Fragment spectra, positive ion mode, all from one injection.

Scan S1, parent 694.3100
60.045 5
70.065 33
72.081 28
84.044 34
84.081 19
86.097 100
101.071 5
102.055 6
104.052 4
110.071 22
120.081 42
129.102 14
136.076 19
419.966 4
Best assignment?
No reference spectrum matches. No confident formula. By mass alone: 136.076 C8H10NO+, 120.081 C8H10N+, 110.071 C5H8N3+, 102.055 C4H8NO2+, 101.071 C4H9N2O+, 86.097 C5H12N+, 84.081 C5H10N+, 84.044 C4H6NO+, 72.081 C4H10N+, 70.065 C4H8N+. Often a marker: 136.076 (tyrosine immonium), 120.081 (phenylalanine immonium), 110.071 (histidine immonium); isomers are possible. RT 317 s.

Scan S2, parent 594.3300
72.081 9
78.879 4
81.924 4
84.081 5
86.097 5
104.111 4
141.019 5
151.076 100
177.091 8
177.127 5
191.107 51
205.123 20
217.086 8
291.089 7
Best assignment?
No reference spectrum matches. Candidate ion formulas, none certain: C31H48NO10+ (83% of fragment height). By mass alone: 84.081 C5H10N+, 72.081 C4H10N+. RT 333 s.

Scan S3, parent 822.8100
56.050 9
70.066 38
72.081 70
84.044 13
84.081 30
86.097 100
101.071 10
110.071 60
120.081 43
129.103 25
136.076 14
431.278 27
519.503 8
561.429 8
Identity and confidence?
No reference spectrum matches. No confident formula. By mass alone: 136.076 C8H10NO+, 120.081 C8H10N+, 110.071 C5H8N3+, 101.071 C4H9N2O+, 86.097 C5H12N+, 84.081 C5H10N+, 84.044 C4H6NO+, 72.081 C4H10N+, 70.066 C4H8N+, 56.050 C3H6N+. Often a marker: 120.081 (phenylalanine immonium), 110.071 (histidine immonium), 86.097 (leucine or isoleucine immonium); isomers are possible. RT 338 s.

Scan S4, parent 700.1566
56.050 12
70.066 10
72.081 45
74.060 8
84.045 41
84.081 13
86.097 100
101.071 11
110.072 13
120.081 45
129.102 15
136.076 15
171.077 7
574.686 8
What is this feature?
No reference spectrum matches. No confident formula. By mass alone: 171.077 C7H11N2O3+, 136.076 C8H10NO+, 120.081 C8H10N+, 101.071 C4H9N2O+, 86.097 C5H12N+, 84.081 C5H10N+, 84.045 C4H6NO+, 74.060 C3H8NO+, 72.081 C4H10N+, 70.066 C4H8N+, 56.050 C3H6N+. Often a marker: 120.081 (phenylalanine immonium), 86.097 (leucine or isoleucine immonium), 84.045 (glutamate or glutamine fragment); isomers are possible. RT 363 s.

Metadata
Species: Mus musculus
Acquired on: Q Exactive
This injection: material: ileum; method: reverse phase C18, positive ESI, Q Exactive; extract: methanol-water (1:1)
Dataset: ABX 3D Mouse Plates 1-16
Keywords: 3DMouse
